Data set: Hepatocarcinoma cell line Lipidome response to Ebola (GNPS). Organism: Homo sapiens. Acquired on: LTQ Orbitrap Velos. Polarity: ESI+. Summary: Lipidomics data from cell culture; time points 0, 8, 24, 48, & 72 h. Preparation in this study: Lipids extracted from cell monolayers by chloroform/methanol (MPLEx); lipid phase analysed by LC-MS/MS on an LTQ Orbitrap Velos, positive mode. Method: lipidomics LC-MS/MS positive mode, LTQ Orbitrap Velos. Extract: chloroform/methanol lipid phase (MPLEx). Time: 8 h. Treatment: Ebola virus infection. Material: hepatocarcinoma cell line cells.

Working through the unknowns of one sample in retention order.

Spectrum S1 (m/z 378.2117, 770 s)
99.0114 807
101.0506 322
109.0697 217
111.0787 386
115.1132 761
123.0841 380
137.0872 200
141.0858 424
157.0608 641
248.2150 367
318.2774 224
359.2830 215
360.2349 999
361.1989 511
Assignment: Low-mass fragments fit 157.0608 C6H9N2O3+. Formula: undetermined. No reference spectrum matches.

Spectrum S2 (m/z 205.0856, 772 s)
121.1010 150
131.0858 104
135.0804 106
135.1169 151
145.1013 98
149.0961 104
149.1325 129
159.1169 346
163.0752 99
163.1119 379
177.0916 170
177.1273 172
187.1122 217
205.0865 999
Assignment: Ion formula probably C12H13O3+. A better scan would help confirm this.

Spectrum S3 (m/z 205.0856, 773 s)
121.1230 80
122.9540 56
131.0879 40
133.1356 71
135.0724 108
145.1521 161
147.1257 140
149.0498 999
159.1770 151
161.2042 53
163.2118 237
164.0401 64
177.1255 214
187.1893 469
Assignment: Ion formula probably C12H13O3+. A better scan would help confirm this. Much of the strong signal is not assigned to this ion.

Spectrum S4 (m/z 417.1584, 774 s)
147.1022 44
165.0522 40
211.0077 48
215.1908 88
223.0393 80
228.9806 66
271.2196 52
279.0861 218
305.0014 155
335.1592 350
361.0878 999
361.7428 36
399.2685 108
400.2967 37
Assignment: Ion formula probably C19H31O6P2+. A better scan would help confirm this. Much of the strong signal is not assigned to this ion.

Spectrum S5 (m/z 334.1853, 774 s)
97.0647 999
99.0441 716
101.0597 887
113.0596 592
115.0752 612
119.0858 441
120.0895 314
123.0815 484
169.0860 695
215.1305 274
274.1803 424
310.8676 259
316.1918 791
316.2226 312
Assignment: Ion formula C15H28NO7+; adduct and structure open. A better scan would help confirm this. Estimated probability 0.95.
Peak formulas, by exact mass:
97.0647 C6H9O+
99.0441 C5H7O2+
101.0597 C5H9O2+
113.0596 C6H9O2+
115.0752 C6H11O2+
119.0858 C9H11+
123.0815 C8H11O+
169.0860 C9H13O3+
215.1305 C14H17NO+•

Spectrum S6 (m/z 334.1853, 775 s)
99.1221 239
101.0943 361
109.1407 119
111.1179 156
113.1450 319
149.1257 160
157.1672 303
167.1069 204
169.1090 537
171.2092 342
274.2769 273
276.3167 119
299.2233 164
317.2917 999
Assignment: Ion formula C15H28NO7+; adduct and structure open. A better scan would help confirm this. Much of the strong signal is not assigned to this ion.

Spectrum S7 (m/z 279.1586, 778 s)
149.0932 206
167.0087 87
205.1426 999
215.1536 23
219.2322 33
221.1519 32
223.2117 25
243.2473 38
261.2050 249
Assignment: Ion formula probably C16H23O4+.

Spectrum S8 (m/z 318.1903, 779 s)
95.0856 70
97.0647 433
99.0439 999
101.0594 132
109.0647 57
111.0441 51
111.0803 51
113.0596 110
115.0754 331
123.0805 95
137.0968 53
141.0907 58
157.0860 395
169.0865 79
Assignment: Ion C15H28NO6+, likely [M+NH4]+ of C15H24O6; structure open. Estimated probability 0.88.
Ranked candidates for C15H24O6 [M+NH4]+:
CC=COC1C(C2COC(C)(C)O2)OC2OC(C)(C)OC21 (0.11)
not listed (0.89)
Peak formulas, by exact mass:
95.0856 C7H11+
97.0647 C6H9O+
99.0439 C5H7O2+
101.0594 C5H9O2+
109.0647 C7H9O+
111.0441 C6H7O2+
111.0803 C7H11O+
113.0596 C6H9O2+
115.0754 C6H11O2+
123.0805 C8H11O+
137.0968 C9H13O+
141.0907 C8H13O2+
157.0860 C8H13O3+
169.0865 C9H13O3+

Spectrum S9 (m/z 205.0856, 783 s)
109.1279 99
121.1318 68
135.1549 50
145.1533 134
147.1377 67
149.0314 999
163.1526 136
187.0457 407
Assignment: Ion formula probably C12H13O3+. A better scan would help confirm this. Much of the strong signal is not assigned to this ion.

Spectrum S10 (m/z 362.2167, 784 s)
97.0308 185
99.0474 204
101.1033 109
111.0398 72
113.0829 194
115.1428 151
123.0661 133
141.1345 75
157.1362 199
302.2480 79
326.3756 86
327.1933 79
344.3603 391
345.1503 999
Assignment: Ion formula C17H32NO7+; adduct and structure open. A better scan would help confirm this. Much of the strong signal is not assigned to this ion.

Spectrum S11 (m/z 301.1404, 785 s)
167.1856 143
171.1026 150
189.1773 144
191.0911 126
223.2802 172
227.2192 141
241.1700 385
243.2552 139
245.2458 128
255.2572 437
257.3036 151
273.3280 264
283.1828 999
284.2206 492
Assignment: Ion formula probably C16H22NaO4+. Much of the strong signal is not assigned to this ion.

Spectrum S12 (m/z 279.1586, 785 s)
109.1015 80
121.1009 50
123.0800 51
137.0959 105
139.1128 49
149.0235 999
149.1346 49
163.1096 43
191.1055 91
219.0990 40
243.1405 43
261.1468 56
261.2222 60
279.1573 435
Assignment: Ion C16H23O4+, likely [M+H]+ of C16H22O4; structure open. Estimated probability 0.87.
Ranked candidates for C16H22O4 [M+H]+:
Dibutyl phthalate, CCCCOC(=O)c1ccccc1C(=O)OCCCC (0.14)
Octyl hydrogen phthalate, CCCCCCCCOC(=O)c1ccccc1C(=O)O (0.04)
Diisobutyl phthalate, CC(C)COC(=O)c1ccccc1C(=O)OCC(C)C (0.04)
not listed (0.78)
Peak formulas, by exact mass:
109.1015 C8H13+
121.1009 C9H13+
123.0800 C8H11O+
137.0959 C9H13O+
149.0235 C8H5O3+
279.1573 C16H23O4+ (precursor)

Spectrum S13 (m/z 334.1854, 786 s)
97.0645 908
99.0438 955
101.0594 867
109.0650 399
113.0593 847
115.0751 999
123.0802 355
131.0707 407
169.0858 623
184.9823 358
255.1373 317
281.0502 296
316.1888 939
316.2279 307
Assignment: Ion C15H28NO7+, likely [M+NH4]+ of C15H24O7; structure open. A better scan would help confirm this. Estimated probability 0.72.
Peak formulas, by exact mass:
97.0645 C6H9O+
99.0438 C5H7O2+
101.0594 C5H9O2+
109.0650 C7H9O+
113.0593 C6H9O2+
115.0751 C6H11O2+
123.0802 C8H11O+
131.0707 C6H11O3+
169.0858 C9H13O3+

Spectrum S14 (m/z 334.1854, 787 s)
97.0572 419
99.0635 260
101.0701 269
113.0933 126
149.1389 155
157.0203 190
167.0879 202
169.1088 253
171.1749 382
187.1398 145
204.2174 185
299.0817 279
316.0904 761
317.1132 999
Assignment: Ion formula C15H28NO7+; adduct and structure open. A better scan would help confirm this. Much of the strong signal is not assigned to this ion.

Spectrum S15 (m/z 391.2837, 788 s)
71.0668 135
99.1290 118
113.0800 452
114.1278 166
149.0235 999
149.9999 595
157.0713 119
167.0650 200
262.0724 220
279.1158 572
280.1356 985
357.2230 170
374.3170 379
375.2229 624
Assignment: Ion formula probably C24H39O4+. Much of the strong signal is not assigned to this ion.

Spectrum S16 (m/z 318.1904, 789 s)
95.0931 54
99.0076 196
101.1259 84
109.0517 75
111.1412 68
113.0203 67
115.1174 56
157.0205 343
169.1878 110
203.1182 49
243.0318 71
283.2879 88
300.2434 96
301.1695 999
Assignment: Ion formula C15H28NO6+; adduct and structure open. A better scan would help confirm this. Much of the strong signal is not assigned to this ion.

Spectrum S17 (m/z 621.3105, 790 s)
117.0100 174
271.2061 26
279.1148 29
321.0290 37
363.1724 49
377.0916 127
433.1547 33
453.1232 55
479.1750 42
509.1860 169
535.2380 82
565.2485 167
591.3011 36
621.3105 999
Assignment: Ion formula probably C33H51O7P2+. A better scan would help confirm this. Estimated probability 0.71.
Ranked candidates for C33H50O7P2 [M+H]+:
CC(C)(C)c1ccc(OP2OCC3(CO2)COP(=O)(Oc2ccc(C(C)(C)C)cc2C(C)(C)C)OC3)c(C(C)(C)C)c1 (0.22)
not listed (0.78)
Peak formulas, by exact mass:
271.2061 C19H27O+
279.1148 C15H20O3P+
321.0290 C11H15O7P2+
363.1724 C20H28O4P+
377.0916 C15H23O7P2+
433.1547 C19H31O7P2+
453.1232 C21H27O7P2+
479.1750 C24H33O6P2+
509.1860 C25H35O7P2+
535.2380 C28H41O6P2+
565.2485 C29H43O7P2+
591.3011 C32H49O6P2+
621.3105 C33H51O7P2+ (precursor)

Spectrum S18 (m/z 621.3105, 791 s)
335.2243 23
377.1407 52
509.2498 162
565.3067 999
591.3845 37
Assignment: Ion formula probably C33H51O7P2+. A better scan would help confirm this. Much of the strong signal is not assigned to this ion.

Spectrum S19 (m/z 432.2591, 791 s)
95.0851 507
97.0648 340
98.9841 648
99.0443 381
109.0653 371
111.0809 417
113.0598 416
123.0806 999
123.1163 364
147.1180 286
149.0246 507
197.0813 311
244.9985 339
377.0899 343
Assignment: Low-mass fragments fit 123.1163 C9H15+, 123.0806 C8H11O+, 113.0598 C6H9O2+, 111.0809 C7H11O+, 109.0653 C7H9O+, 99.0443 C5H7O2+, 97.0648 C6H9O+, 95.0851 C7H11+. Formula: undetermined. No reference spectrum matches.

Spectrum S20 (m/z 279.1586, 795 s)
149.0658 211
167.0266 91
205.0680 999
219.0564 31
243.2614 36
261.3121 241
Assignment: Ion formula C16H23O4+; adduct and structure open. A better scan would help confirm this. Much of the strong signal is not assigned to this ion.

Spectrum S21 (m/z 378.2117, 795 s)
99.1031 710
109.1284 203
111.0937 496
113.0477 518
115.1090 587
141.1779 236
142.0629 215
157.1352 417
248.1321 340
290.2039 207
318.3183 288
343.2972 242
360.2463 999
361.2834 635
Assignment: Formula: undetermined. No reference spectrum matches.

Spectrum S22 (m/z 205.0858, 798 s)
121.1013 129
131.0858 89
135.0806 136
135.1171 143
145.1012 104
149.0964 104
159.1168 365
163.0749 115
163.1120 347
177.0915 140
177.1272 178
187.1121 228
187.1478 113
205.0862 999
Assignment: Ion formula probably C12H13O3+. A better scan would help confirm this.

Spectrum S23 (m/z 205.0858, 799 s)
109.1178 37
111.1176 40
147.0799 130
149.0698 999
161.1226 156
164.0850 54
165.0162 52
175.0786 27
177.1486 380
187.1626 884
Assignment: Ion formula probably C12H13O3+. A better scan would help confirm this. Much of the strong signal is not assigned to this ion.

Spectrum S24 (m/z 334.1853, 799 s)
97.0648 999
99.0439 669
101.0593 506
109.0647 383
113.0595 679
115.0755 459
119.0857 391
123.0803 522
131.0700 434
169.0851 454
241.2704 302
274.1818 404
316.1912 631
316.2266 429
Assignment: Ion C15H28NO7+, likely [M+NH4]+ of C15H24O7; structure open. A better scan would help confirm this. Estimated probability 0.75.
Peak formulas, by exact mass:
97.0648 C6H9O+
99.0439 C5H7O2+
101.0593 C5H9O2+
109.0647 C7H9O+
113.0595 C6H9O2+
115.0755 C6H11O2+
119.0857 C9H11+
123.0803 C8H11O+
131.0700 C6H11O3+
169.0851 C9H13O3+

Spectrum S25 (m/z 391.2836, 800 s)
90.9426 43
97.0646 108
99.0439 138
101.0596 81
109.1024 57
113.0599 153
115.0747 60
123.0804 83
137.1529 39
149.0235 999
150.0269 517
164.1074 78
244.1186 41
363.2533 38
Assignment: [M+H]+ of C24H38O4; a weak lead is Dioctyl Phthalate, CCCCCCCCOC(=O)c1ccccc1C(=O)OCCCCCCCC or something close to it. Likely class: Benzene and substituted derivatives. Estimated probability 0.58.
Ranked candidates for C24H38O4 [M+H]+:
Dioctyl Phthalate, CCCCCCCCOC(=O)c1ccccc1C(=O)OCCCCCCCC (0.08)
Di-n-2-propylpentylphthalate, CCCC(CCC)COC(=O)c1ccccc1C(=O)OCC(CCC)CCC (0.03)
not listed (0.89)
Peak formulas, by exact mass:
97.0646 C6H9O+
99.0439 C5H7O2+
101.0596 C5H9O2+
113.0599 C6H9O2+
115.0747 C6H11O2+
123.0804 C8H11O+
149.0235 C8H5O3+

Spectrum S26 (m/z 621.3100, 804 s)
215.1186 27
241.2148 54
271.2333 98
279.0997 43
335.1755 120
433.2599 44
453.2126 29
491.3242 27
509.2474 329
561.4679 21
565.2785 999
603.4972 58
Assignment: Ion formula C33H51O7P2+; adduct and structure open. A better scan would help confirm this. Much of the strong signal is not assigned to this ion.

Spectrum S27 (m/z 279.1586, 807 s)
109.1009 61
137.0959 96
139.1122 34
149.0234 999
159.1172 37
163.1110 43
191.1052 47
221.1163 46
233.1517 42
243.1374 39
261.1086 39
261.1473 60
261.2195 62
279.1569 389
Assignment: [M+H]+ of C16H22O4; a weak lead is Dibutyl phthalate, CCCCOC(=O)c1ccccc1C(=O)OCCCC or something close to it. Likely class: Benzene and substituted derivatives. Estimated probability 0.56.
Ranked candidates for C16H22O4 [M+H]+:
Dibutyl phthalate, CCCCOC(=O)c1ccccc1C(=O)OCCCC (0.14)
Butyl isobutyl phthalate, CCCCOC(=O)c1ccccc1C(=O)OCC(C)C (0.09)
Octyl hydrogen phthalate, CCCCCCCCOC(=O)c1ccccc1C(=O)O (0.04)
Diisobutyl phthalate, CC(C)COC(=O)c1ccccc1C(=O)OCC(C)C (0.04)
not listed (0.69)
Peak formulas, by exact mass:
109.1009 C8H13+
137.0959 C9H13O+
149.0234 C8H5O3+
163.1110 C11H15O+
221.1163 C13H17O3+
279.1569 C16H23O4+ (precursor)

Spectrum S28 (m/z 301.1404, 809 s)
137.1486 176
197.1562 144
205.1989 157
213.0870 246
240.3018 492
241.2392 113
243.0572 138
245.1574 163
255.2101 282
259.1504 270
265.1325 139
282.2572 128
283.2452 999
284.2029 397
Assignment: Ion formula probably C16H22NaO4+. Much of the strong signal is not assigned to this ion.

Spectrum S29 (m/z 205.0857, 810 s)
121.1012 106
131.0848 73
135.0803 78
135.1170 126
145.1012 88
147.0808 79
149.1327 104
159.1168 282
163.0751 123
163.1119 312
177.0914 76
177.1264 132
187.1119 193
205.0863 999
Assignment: Ion formula probably C12H13O3+. A better scan would help confirm this.
